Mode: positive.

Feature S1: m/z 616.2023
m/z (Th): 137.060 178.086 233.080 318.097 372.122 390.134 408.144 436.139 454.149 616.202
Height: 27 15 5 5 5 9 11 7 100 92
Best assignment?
Best ion formula, uncertain: C30H34NO13+. Collision energy 27.5.
Annotated peaks: m/z 137.060 C8H9O2+; m/z 178.086 C10H12NO2+; m/z 233.080 C13H13O4+; m/z 318.097 C16H16NO6+; m/z 372.122 C23H18NO4+; m/z 390.134 C23H20NO5+; m/z 408.144 C23H22NO6+; m/z 436.139 C24H22NO7+; m/z 454.149 C24H24NO8+; m/z 616.202 C30H34NO13+ (precursor)

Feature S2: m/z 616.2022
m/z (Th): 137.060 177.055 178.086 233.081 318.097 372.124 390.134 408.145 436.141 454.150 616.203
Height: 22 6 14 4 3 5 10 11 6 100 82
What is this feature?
Best ion formula, uncertain: C30H34NO13+. Collision energy 27.5.
Annotated peaks: m/z 137.060 C8H9O2+; m/z 177.055 C10H9O3+; m/z 178.086 C10H12NO2+; m/z 233.081 C13H13O4+; m/z 372.124 C23H18NO4+; m/z 390.134 C23H20NO5+; m/z 408.145 C23H22NO6+; m/z 436.141 C24H22NO7+; m/z 454.150 C24H24NO8+; m/z 616.203 C30H34NO13+ (precursor)

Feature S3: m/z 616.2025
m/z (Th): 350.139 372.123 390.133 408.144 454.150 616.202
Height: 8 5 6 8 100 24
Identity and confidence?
Best ion formula, uncertain: C30H34NO13+. Collision energy 27.5.
Annotated peaks: m/z 350.139 C21H20NO4+; m/z 372.123 C23H18NO4+; m/z 390.133 C23H20NO5+; m/z 408.144 C23H22NO6+; m/z 454.150 C24H24NO8+; m/z 616.202 C30H34NO13+ (precursor)

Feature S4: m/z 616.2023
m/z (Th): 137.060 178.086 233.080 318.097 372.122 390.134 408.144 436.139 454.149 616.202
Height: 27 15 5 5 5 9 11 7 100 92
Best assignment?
Best ion formula, uncertain: C30H34NO13+. Collision energy 27.5.
Annotated peaks: m/z 137.060 C8H9O2+; m/z 178.086 C10H12NO2+; m/z 233.080 C13H13O4+; m/z 318.097 C16H16NO6+; m/z 372.122 C23H18NO4+; m/z 390.134 C23H20NO5+; m/z 408.144 C23H22NO6+; m/z 436.139 C24H22NO7+; m/z 454.149 C24H24NO8+; m/z 616.202 C30H34NO13+ (precursor)

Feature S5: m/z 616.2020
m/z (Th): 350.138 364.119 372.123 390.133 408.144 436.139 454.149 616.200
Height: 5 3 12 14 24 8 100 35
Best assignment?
Best ion formula, uncertain: C30H34NO13+. Collision energy 27.5.
Annotated peaks: m/z 350.138 C21H20NO4+; m/z 372.123 C23H18NO4+; m/z 390.133 C23H20NO5+; m/z 408.144 C23H22NO6+; m/z 436.139 C24H22NO7+; m/z 454.149 C24H24NO8+; m/z 616.200 C30H34NO13+ (precursor)

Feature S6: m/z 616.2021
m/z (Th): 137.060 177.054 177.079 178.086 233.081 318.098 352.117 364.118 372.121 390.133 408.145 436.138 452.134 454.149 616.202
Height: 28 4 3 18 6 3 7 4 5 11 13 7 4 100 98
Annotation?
Best ion formula, uncertain: C30H34NO13+. Collision energy 27.5.
Annotated peaks: m/z 137.060 C8H9O2+; m/z 178.086 C10H12NO2+; m/z 233.081 C13H13O4+; m/z 352.117 C20H18NO5+; m/z 364.118 C21H18NO5+; m/z 390.133 C23H20NO5+; m/z 408.145 C23H22NO6+; m/z 436.138 C24H22NO7+; m/z 454.149 C24H24NO8+; m/z 616.202 C30H34NO13+ (precursor)

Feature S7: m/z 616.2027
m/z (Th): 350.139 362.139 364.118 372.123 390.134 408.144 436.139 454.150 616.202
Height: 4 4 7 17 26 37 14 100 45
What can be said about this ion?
Best ion formula, uncertain: C30H34NO13+. Collision energy 27.5.
Annotated peaks: m/z 362.139 C22H20NO4+; m/z 364.118 C21H18NO5+; m/z 372.123 C23H18NO4+; m/z 390.134 C23H20NO5+; m/z 408.144 C23H22NO6+; m/z 436.139 C24H22NO7+; m/z 454.150 C24H24NO8+; m/z 616.202 C30H34NO13+ (precursor)

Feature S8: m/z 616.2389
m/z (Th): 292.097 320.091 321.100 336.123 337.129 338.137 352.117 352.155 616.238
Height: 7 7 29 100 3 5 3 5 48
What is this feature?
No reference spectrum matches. Candidate ion formulas, none certain: C31H38NO12+ (97% of fragment height). If C31H38NO12+: peaks explained: 352.155 C21H22NO4+, 336.123 C20H18NO4+, 320.091 C19H14NO4+, 292.097 C18H14NO3+. Collision energy 27.5.

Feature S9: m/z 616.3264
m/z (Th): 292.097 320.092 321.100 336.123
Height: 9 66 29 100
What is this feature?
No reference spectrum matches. Candidate ion formulas, none certain: C37H46NO7+ (100% of fragment height). Collision energy 27.5.

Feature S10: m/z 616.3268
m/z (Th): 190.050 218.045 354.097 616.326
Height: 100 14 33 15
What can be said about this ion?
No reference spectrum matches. Candidate ion formulas, none certain: C37H46NO7+ (71% of fragment height). If right, neutral C37H45NO7, [M+H]+. If C37H46NO7+: main product ions: 354.097 C19H16NO6+, 218.045 C11H8NO4+, 190.050 C10H8NO3+. Collision energy 27.5.

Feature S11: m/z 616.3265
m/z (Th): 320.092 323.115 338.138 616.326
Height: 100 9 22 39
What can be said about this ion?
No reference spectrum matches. Candidate ion formulas, none certain: C37H46NO7+ (100% of fragment height). If right, neutral C37H45NO7, [M+H]+. If C37H46NO7+: assigned ions: 338.138 C20H20NO4+, 320.092 C19H14NO4+. Collision energy 27.5.

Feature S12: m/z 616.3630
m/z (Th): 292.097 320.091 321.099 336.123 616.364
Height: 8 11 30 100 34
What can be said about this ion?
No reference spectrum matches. Candidate ion formulas, none certain: C38H50NO6+ (100% of fragment height). If C38H50NO6+: main product ions: 336.123 C20H18NO4+, 320.091 C19H14NO4+, 292.097 C18H14NO3+. Collision energy 27.5.

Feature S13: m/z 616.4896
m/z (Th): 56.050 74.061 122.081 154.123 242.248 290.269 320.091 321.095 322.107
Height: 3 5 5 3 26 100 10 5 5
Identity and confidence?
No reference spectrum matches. Candidate ion formulas, none certain: C33H66N3O7+ (84% of fragment height). Small ions: 122.081 C4H12NO3+. Collision energy 27.5.

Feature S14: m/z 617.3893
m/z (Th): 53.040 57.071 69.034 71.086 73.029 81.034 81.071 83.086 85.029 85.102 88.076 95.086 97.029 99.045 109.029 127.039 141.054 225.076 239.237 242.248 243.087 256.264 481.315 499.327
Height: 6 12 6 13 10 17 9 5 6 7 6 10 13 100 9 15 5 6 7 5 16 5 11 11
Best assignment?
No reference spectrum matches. Candidate ion formulas, none certain: C32H57O11+ (64% of fragment height). If right, neutral C32H56O11, [M+H]+. If C32H57O11+: main product ions: 499.327 C27H47O8+, 481.315 C27H45O7+, 243.087 C11H15O6+, 239.237 C16H31O+, 225.076 C11H13O5+, 141.054 C7H9O3+, 127.039 C6H7O3+, 109.029 C6H5O2+, 99.045 C5H7O2+, 97.029 C5H5O2+, 95.086 C7H11+, 85.102 C6H13+, 85.029 C4H5O2+, 83.086 C6H11+, 81.071 C6H9+, 81.034 C5H5O+, 73.029 C3H5O2+, 71.086 C5H11+, 69.034 C4H5O+, 57.071 C4H9+, 53.040 C4H5+. Collision energy 27.5.

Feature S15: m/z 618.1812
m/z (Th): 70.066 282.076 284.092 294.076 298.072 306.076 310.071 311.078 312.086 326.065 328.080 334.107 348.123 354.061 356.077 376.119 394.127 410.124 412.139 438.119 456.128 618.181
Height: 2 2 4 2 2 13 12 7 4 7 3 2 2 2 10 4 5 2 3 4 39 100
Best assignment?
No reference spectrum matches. Candidate ion formulas, none certain: C29H32NO14+ (97% of fragment height). If C29H32NO14+: fragments: 456.128 C23H22NO9+, 438.119 C23H20NO8+, 412.139 C22H22NO7+, 410.124 C22H20NO7+, 394.127 C22H20NO6+, 376.119 C22H18NO5+, 356.077 C18H14NO7+, 354.061 C18H12NO7+, 348.123 C21H18NO4+, 334.107 C20H16NO4+, 326.065 C17H12NO6+, 312.086 C17H14NO5+, 310.071 C17H12NO5+, 306.076 C18H12NO4+, 298.072 C16H12NO5+, 294.076 C17H12NO4+, 284.092 C16H14NO4+, 282.076 C16H12NO4+. Mass differences fit C6H10O5 to 456.128, C6H12O6 to 438.119. Collision energy 27.5.

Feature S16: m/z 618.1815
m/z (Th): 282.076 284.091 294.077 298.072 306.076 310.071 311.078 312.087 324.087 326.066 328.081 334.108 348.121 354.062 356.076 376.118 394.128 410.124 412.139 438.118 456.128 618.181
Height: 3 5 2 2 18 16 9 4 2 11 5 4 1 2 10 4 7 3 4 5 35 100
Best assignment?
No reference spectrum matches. Candidate ion formulas, none certain: C29H32NO14+ (95% of fragment height). If C29H32NO14+: fragments: 456.128 C23H22NO9+, 438.118 C23H20NO8+, 412.139 C22H22NO7+, 410.124 C22H20NO7+, 394.128 C22H20NO6+, 376.118 C22H18NO5+, 356.076 C18H14NO7+, 354.062 C18H12NO7+, 334.108 C20H16NO4+, 328.081 C17H14NO6+, 326.066 C17H12NO6+, 324.087 C18H14NO5+, 312.087 C17H14NO5+, 310.071 C17H12NO5+, 306.076 C18H12NO4+, 298.072 C16H12NO5+, 294.077 C17H12NO4+, 282.076 C16H12NO4+. Mass differences fit C6H10O5 to 456.128, C6H12O6 to 438.118. Collision energy 27.5.

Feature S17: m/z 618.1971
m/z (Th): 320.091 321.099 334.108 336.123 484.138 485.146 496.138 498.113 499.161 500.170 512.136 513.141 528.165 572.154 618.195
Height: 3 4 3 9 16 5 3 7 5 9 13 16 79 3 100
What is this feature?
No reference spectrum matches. Candidate ion formulas, none certain: C33H32NO11+ (95% of fragment height). If C33H32NO11+: fragment formulas: 528.165 C30H26NO8+, 513.141 C26H25O11+, 512.136 C29H22NO8+, 500.170 C29H26NO7+, 499.161 C26H27O10+, 485.146 C25H25O10+, 484.138 C28H22NO7+, 336.123 C20H18NO4+, 320.091 C19H14NO4+. Collision energy 27.5.

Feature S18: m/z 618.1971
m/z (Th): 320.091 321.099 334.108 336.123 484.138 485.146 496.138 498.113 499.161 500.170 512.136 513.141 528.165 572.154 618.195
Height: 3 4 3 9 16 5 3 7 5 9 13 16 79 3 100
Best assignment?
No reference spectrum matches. Candidate ion formulas, none certain: C33H32NO11+ (95% of fragment height). If C33H32NO11+: main product ions: 528.165 C30H26NO8+, 513.141 C26H25O11+, 512.136 C29H22NO8+, 500.170 C29H26NO7+, 499.161 C26H27O10+, 485.146 C25H25O10+, 484.138 C28H22NO7+, 336.123 C20H18NO4+, 320.091 C19H14NO4+. Collision energy 27.5.

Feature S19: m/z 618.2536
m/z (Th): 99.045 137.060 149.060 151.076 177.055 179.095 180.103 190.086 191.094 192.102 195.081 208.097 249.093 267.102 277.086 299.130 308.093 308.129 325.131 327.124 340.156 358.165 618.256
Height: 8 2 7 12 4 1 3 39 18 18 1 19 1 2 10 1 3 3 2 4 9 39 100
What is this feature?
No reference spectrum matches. Candidate ion formulas, none certain: C31H40NO12+ (95% of fragment height). If C31H40NO12+: fragment formulas: 358.165 C20H24NO5+, 340.156 C20H22NO4+, 308.129 C19H18NO3+, 308.093 C18H14NO4+, 277.086 C18H13O3+, 267.102 C17H15O3+, 208.097 C11H14NO3+, 192.102 C11H14NO2+, 190.086 C11H12NO2+, 180.103 C10H14NO2+, 177.055 C10H9O3+, 151.076 C9H11O2+, 149.060 C9H9O2+, 137.060 C8H9O2+, 99.045 C5H7O2+. Collision energy 27.5.

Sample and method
Species named by the depositors: Coptis chinensis
Instrument: Q Exactive
Dataset: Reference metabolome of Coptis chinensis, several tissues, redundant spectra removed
